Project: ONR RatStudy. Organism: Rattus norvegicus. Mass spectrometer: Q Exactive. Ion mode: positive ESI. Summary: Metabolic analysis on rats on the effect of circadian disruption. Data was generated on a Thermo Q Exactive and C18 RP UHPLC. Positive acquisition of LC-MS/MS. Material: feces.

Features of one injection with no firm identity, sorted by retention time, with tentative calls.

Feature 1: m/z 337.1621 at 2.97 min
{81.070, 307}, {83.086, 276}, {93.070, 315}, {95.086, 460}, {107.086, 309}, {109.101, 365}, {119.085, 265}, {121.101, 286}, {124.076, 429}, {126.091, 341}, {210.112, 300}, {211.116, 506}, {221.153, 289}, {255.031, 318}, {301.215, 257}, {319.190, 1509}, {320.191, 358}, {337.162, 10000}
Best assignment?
C16H26NaO6+; most likely C16H26O6 as [M+Na]+. No structure assigned.

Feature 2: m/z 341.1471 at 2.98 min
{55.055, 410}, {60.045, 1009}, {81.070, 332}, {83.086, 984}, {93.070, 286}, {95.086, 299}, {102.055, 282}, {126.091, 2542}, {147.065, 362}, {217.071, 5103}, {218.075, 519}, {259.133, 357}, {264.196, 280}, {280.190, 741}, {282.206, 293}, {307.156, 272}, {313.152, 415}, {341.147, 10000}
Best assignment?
C17H22N2NaO4+; most likely C17H22N2O4 as [M+Na]+. No structure assigned. Another ion of the same compound would help confirm this. Estimated probability 0.87.
Peaks:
  341.147 = C17H22N2NaO4+ (precursor)
  313.152 = C16H22N2NaO3+ (loss of CO)
  259.133 = C16H19O3+ (loss of CH3N2NaO)
  217.071 = C10H12NNaO3+•
  147.065 = C6H11O4+
  126.091 = C7H12NO+
  102.055 = C4H8NO2+
  95.086 = C7H11+
  93.070 = C7H9+
  83.086 = C6H11+
  81.070 = C6H9+
  60.045 = C2H6NO+
  55.055 = C4H7+

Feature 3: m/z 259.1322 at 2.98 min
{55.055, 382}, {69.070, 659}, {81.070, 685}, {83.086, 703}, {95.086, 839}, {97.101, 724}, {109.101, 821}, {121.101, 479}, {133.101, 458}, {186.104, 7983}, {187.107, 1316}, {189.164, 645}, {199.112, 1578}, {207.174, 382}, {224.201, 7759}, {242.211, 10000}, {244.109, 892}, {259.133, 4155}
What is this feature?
C16H19O3+; most likely C16H18O3 as [M+H]+. No structure assigned. Much of the strong signal is not assigned to this ion.

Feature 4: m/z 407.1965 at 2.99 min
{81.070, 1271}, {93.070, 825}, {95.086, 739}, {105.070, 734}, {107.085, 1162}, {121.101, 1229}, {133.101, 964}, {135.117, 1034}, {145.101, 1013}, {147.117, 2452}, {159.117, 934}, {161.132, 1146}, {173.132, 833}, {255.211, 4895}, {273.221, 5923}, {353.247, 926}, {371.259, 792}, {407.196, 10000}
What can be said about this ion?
C22H28N2NaO4+; most likely C22H28N2O4 as [M+Na]+. No structure assigned. Another ion of the same compound would help confirm this. Estimated probability 0.74.
Peaks:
  407.196 = C22H28N2NaO4+ (precursor)
  255.211 = C19H27+
  173.132 = C13H17+
  161.132 = C12H17+
  159.117 = C12H15+
  147.117 = C11H15+
  145.101 = C11H13+
  135.117 = C10H15+
  133.101 = C10H13+
  107.085 = C8H11+
  105.070 = C8H9+
  95.086 = C7H11+
  93.070 = C7H9+
  81.070 = C6H9+

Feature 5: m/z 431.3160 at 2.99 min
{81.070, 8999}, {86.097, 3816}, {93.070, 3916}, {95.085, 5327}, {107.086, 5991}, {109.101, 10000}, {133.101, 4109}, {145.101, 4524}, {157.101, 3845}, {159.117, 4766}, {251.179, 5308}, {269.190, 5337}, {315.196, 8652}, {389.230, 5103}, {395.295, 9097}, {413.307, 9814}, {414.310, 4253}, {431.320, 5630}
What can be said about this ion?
Mass differences fit H2O to 413.307, 2 H2O to 395.295. Low-mass fragments fit 159.117 C12H15+, 157.101 C12H13+, 145.101 C11H13+, 133.101 C10H13+, 109.101 C8H13+, 107.086 C8H11+, 95.085 C7H11+, 93.070 C7H9+, 86.097 C5H12N+, 81.070 C6H9+.

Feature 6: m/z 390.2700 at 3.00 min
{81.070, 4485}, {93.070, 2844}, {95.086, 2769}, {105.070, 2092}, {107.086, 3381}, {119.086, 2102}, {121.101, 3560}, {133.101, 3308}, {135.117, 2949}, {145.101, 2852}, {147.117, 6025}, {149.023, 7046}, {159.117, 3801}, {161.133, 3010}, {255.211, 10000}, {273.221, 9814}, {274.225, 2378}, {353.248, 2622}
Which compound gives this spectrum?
Low-mass fragments fit 161.133 C12H17+, 159.117 C12H15+, 147.117 C11H15+, 145.101 C11H13+, 135.117 C10H15+, 133.101 C10H13+, 119.086 C9H11+, 107.086 C8H11+, 105.070 C8H9+, 95.086 C7H11+, 93.070 C7H9+, 81.070 C6H9+.

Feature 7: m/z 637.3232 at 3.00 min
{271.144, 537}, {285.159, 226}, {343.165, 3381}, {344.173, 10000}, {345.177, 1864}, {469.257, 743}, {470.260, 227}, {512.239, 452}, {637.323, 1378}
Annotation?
C34H45N4O8+; most likely C17H22N2O4 as [2M+H]+. No structure assigned. Another ion of the same compound would help confirm this. Estimated probability 0.82.
Peaks:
  637.323 = C34H45N4O8+ (precursor)
  343.165 = C19H23N2O4+
  271.144 = C16H19N2O2+

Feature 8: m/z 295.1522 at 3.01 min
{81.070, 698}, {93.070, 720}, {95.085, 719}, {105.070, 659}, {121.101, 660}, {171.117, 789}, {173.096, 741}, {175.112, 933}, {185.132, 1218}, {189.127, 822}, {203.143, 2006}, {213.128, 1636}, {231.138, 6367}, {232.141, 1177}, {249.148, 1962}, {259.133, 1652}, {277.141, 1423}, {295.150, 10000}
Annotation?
Mass differences fit H2O to 277.141, 2 H2O to 259.133, CH2O2 to 249.148. Ranked ion formulas (unconfirmed): C16H23O5+ (score 0.84, explains 95%). Top candidate: [M+H]+ of C16H22O5. Assuming C16H23O5+: main product ions: 277.141 C16H21O4+, 259.133 C16H19O3+, 249.148 C15H21O3+, 231.138 C15H19O2+, 213.128 C15H17O+, 203.143 C14H19O+, 189.127 C13H17O+, 185.132 C14H17+, 175.112 C12H15O+, 173.096 C12H13O+, 171.117 C13H15+, 105.070 C8H9+, 95.085 C7H11+, 93.070 C7H9+, 81.070 C6H9+.

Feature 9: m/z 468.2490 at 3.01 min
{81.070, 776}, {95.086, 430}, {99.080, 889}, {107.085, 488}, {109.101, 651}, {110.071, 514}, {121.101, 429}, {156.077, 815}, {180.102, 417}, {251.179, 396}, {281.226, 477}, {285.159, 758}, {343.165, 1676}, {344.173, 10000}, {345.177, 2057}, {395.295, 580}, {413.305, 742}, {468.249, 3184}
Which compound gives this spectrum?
Low-mass fragments fit 109.101 C8H13+, 81.070 C6H9+. Ranked ion formulas (unconfirmed): C26H34N3O5+ (score 0.17, explains 83%).

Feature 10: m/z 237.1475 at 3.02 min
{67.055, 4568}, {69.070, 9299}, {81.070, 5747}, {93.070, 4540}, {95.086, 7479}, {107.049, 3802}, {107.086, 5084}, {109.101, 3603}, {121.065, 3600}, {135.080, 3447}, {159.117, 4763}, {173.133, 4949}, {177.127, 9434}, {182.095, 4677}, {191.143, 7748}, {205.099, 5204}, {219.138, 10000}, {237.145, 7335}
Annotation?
Mass differences fit H2O to 219.138, CH2O2 to 191.143, C2H4O2 to 177.127, CH2O2 + H2O to 173.133. Low-mass fragments fit 173.133 C13H17+, 159.117 C12H15+, 109.101 C8H13+, 107.086 C8H11+, 95.086 C7H11+, 93.070 C7H9+, 81.070 C6H9+, 69.070 C5H9+, 67.055 C5H7+.

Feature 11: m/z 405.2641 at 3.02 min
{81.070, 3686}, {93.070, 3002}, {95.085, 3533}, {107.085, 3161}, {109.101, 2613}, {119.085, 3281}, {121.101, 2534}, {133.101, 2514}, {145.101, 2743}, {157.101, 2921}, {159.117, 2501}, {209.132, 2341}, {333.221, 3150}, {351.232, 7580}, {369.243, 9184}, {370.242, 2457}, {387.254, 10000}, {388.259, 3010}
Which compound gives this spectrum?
Mass differences fit H2O to 387.254, 2 H2O to 369.243, 3 H2O to 351.232. Low-mass fragments fit 159.117 C12H15+, 157.101 C12H13+, 145.101 C11H13+, 133.101 C10H13+, 119.085 C9H11+, 109.101 C8H13+, 107.085 C8H11+, 95.085 C7H11+, 93.070 C7H9+, 81.070 C6H9+.

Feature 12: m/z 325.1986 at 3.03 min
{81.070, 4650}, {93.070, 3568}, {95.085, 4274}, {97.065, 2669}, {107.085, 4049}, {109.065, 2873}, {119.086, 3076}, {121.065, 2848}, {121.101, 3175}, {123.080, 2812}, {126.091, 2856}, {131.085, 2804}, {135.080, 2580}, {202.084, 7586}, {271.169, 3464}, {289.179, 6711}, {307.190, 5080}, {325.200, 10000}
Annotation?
Tentative composition C18H29O5+. This scan alone may not settle the call. Estimated probability 0.81.
Peaks:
  325.200 = C18H29O5+ (precursor)
  307.190 = C18H27O4+ (loss of H2O)
  289.179 = C18H25O3+ (loss of 2 H2O)
  271.169 = C18H23O2+ (loss of 3 H2O)
  135.080 = C9H11O+
  131.085 = C10H11+
  123.080 = C8H11O+
  121.065 = C8H9O+
  119.086 = C9H11+
  109.065 = C7H9O+
  107.085 = C8H11+
  97.065 = C6H9O+
  95.085 = C7H11+
  93.070 = C7H9+
  81.070 = C6H9+

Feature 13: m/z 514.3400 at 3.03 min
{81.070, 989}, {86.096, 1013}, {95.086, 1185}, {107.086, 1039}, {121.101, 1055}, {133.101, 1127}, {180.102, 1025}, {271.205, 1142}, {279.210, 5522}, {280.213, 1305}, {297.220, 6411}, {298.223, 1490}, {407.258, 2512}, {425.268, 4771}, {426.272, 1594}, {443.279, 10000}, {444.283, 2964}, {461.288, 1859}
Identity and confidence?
C27H48NO8+; most likely C27H44O8 as [M+NH4]+. No structure assigned. Estimated probability 0.77.
Peaks:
  461.288 = C27H41O6+ (loss of 2 H2O + NH3)
  443.279 = C27H39O5+ (loss of H9NO3)
  425.268 = C27H37O4+ (loss of H11NO4)
  279.210 = C21H27+
  271.205 = C19H27O+
  180.102 = C10H14NO2+
  133.101 = C10H13+
  107.086 = C8H11+
  95.086 = C7H11+
  81.070 = C6H9+

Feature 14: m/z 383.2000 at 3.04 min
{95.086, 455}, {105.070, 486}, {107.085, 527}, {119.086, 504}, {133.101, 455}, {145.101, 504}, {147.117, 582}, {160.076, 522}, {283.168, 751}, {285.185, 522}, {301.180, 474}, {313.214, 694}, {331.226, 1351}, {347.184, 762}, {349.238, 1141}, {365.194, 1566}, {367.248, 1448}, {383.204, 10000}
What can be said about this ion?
Low-mass fragments fit 147.117 C11H15+, 145.101 C11H13+, 133.101 C10H13+, 119.086 C9H11+, 107.085 C8H11+, 105.070 C8H9+, 95.086 C7H11+.

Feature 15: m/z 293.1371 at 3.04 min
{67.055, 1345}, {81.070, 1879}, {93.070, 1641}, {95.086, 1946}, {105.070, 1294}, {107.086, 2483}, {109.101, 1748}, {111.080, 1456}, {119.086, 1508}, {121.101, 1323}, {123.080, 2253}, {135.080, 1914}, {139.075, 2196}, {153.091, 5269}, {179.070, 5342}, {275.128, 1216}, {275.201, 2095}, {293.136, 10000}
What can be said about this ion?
Tentative composition C16H21O5+. Estimated probability 0.80.
Peaks:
  293.136 = C16H21O5+ (precursor)
  275.128 = C16H19O4+ (loss of H2O)
  179.070 = C10H11O3+
  153.091 = C9H13O2+
  139.075 = C8H11O2+
  135.080 = C9H11O+
  123.080 = C8H11O+
  119.086 = C9H11+
  111.080 = C7H11O+
  109.101 = C8H13+
  107.086 = C8H11+
  105.070 = C8H9+
  95.086 = C7H11+
  93.070 = C7H9+
  81.070 = C6H9+
  67.055 = C5H7+

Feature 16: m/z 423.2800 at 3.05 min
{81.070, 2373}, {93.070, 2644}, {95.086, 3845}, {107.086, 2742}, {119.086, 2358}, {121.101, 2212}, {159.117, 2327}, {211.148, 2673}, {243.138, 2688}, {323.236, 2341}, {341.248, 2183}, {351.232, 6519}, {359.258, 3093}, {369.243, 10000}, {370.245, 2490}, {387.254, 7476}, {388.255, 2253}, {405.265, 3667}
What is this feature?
Low-mass fragments fit 159.117 C12H15+, 119.086 C9H11+, 107.086 C8H11+, 95.086 C7H11+, 93.070 C7H9+, 81.070 C6H9+.

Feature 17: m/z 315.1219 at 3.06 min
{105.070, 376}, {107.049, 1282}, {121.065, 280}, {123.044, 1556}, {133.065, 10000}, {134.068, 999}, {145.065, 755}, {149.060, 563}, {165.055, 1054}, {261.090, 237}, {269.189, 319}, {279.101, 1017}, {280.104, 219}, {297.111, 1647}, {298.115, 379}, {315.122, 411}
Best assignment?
[M+H]+ of C18H18O5; a weak lead is 6-Hydroxyenterolactone, O=C1OCC(Cc2cccc(O)c2)C1Cc1cc(O)ccc1O or something close to it. Likely class: Furanoid lignans. Estimated probability 0.52.
Ranked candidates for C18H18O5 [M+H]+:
  5-Hydroxyenterolactone, O=C1OCC(Cc2cccc(O)c2)C1Cc1cc(O)cc(O)c1, p=0.26
  4'-Hydroxyenterolactone, O=C1OCC(Cc2ccc(O)c(O)c2)C1Cc1cccc(O)c1, p=0.10
  4-Hydroxyenterolactone, O=C1OCC(Cc2cccc(O)c2)C1Cc1ccc(O)c(O)c1, p=0.08
  6'-Hydroxyenterolactone, O=C1OCC(Cc2cc(O)ccc2O)C1Cc1cccc(O)c1, p=0.04
  6-Hydroxyenterolactone, O=C1OCC(Cc2cccc(O)c2)C1Cc1cc(O)ccc1O, p=0.04
  something else, p=0.48
Peaks:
  315.122 = C18H19O5+ (precursor)
  297.111 = C18H17O4+ (loss of H2O)
  279.101 = C18H15O3+ (loss of 2 H2O)
  165.055 = C9H9O3+
  149.060 = C9H9O2+
  145.065 = C10H9O+
  133.065 = C9H9O+
  123.044 = C7H7O2+
  107.049 = C7H7O+

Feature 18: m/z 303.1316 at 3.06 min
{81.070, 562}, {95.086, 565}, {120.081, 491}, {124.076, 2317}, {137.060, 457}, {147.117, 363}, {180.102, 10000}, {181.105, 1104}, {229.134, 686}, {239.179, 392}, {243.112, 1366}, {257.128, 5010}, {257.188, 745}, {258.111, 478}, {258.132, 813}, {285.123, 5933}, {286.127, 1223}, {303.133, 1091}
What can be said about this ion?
C16H19N2O4+; most likely C16H18N2O4 as [M+H]+. No structure assigned. Estimated probability 0.88.
Ranked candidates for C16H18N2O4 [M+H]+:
  C=CC1=C(C)C(=CC2=C(C)C(CCC(=O)O)C(=O)N2)NC1=O, p=0.17
  something else, p=0.83
Peaks:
  303.133 = C16H19N2O4+ (precursor)
  285.123 = C16H17N2O3+ (loss of H2O)
  258.111 = C15H16NO3+ (loss of CH3NO)
  257.128 = C15H17N2O2+ (loss of CH2O2)
  243.112 = C14H15N2O2+ (loss of C2H4O2)
  229.134 = C14H17N2O+ (loss of C2H2O3)
  180.102 = C10H14NO2+
  137.060 = C8H9O2+
  124.076 = C7H10NO+
  120.081 = C8H10N+
  95.086 = C7H11+
  81.070 = C6H9+

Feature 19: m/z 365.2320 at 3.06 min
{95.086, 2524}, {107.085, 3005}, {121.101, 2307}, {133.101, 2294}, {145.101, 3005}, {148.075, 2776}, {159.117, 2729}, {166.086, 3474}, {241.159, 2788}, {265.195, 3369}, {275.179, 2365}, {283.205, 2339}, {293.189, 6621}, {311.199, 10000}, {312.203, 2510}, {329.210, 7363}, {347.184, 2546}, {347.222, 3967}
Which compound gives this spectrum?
C21H33O5+; most likely C21H32O5 as [M+H]+. No structure assigned. Estimated probability 0.82.
Ranked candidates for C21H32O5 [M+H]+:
  3a,11b,21-Trihydroxy-20-oxo-5b-pregnan-18-al, CC12CCC(O)CC1CCC1C2C(O)CC2(C=O)C(C(=O)CO)CCC12, p=0.20
  Tetrahydrocortisone, CC12CCC(O)CC1CCC1C2C(=O)CC2(C)C1CCC2(O)C(=O)CO, p=0.16
  CC12CC(=O)C3C(CC(O)C4CC(O)CCC43C)C1CCC2C(=O)CO, p=0.07
  something else, p=0.57
Peaks:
  347.222 = C21H31O4+ (loss of H2O)
  329.210 = C21H29O3+ (loss of 2 H2O)
  311.199 = C21H27O2+ (loss of 3 H2O)
  293.189 = C21H25O+ (loss of H8O4)
  283.205 = C20H27O+ (loss of CH6O4)
  275.179 = C21H23+ (loss of H10O5)
  265.195 = C20H25+
  159.117 = C12H15+
  145.101 = C11H13+
  133.101 = C10H13+
  107.085 = C8H11+
  95.086 = C7H11+

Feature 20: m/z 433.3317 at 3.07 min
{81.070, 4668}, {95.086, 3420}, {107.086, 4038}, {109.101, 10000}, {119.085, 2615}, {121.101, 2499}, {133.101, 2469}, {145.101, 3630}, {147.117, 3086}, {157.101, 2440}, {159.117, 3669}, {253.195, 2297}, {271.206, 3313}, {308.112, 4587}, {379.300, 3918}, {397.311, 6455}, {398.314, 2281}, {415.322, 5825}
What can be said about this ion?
Mass differences fit H2O to 415.322, 2 H2O to 397.311, 3 H2O to 379.300. Low-mass fragments fit 159.117 C12H15+, 157.101 C12H13+, 147.117 C11H15+, 145.101 C11H13+, 133.101 C10H13+, 119.085 C9H11+, 109.101 C8H13+, 107.086 C8H11+, 95.086 C7H11+, 81.070 C6H9+.

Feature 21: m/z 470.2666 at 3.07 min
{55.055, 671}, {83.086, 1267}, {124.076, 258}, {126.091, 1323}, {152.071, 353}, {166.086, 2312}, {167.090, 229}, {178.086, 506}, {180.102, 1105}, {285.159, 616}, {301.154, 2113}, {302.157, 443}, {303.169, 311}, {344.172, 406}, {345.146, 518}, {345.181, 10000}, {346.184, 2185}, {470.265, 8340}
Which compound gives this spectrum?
Low-mass fragments fit 83.086 C6H11+, 55.055 C4H7+.

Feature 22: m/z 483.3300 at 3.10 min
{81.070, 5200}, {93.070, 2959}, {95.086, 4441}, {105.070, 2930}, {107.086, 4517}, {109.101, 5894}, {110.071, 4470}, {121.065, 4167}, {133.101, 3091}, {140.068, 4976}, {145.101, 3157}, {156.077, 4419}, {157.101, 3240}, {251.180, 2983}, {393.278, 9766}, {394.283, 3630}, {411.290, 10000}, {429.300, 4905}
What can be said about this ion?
Mass differences fit 3 H2O to 429.300. Low-mass fragments fit 157.101 C12H13+, 145.101 C11H13+, 133.101 C10H13+, 109.101 C8H13+, 107.086 C8H11+, 105.070 C8H9+, 95.086 C7H11+, 93.070 C7H9+, 81.070 C6H9+.

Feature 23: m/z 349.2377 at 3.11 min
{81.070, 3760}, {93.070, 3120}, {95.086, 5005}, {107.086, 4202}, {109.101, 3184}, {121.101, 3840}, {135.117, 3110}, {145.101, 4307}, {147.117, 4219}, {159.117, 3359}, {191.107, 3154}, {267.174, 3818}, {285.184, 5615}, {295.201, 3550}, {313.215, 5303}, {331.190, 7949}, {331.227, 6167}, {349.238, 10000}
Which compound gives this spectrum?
Composition C21H33O4+; not identified further. Estimated probability 1.00.
Peaks:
  349.238 = C21H33O4+ (precursor)
  331.227 = C21H31O3+ (loss of H2O)
  313.215 = C21H29O2+ (loss of 2 H2O)
  285.184 = C19H25O2+ (loss of C2H8O2)
  267.174 = C19H23O+ (loss of C2H10O3)
  191.107 = C12H15O2+
  159.117 = C12H15+
  147.117 = C11H15+
  145.101 = C11H13+
  135.117 = C10H15+
  109.101 = C8H13+
  107.086 = C8H11+
  95.086 = C7H11+
  93.070 = C7H9+
  81.070 = C6H9+

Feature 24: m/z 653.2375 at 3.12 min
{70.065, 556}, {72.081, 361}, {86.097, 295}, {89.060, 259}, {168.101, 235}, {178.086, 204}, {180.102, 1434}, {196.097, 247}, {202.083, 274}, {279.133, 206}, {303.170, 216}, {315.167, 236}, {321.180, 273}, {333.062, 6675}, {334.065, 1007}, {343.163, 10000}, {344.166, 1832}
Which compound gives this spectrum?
Low-mass fragments fit 70.065 C4H8N+. Ranked ion formulas (unconfirmed): C26H41N2O17+ (score 0.16, explains 100%).

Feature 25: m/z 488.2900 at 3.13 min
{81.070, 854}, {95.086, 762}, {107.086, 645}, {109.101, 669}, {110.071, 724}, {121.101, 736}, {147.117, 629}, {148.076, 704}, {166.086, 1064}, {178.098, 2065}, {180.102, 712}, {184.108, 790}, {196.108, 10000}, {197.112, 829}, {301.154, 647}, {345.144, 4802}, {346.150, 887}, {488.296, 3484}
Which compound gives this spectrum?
Low-mass fragments fit 147.117 C11H15+, 109.101 C8H13+, 107.086 C8H11+, 95.086 C7H11+, 81.070 C6H9+. Ranked ion formulas (unconfirmed): C30H38N3O3+ (score 0.14, explains 88%).
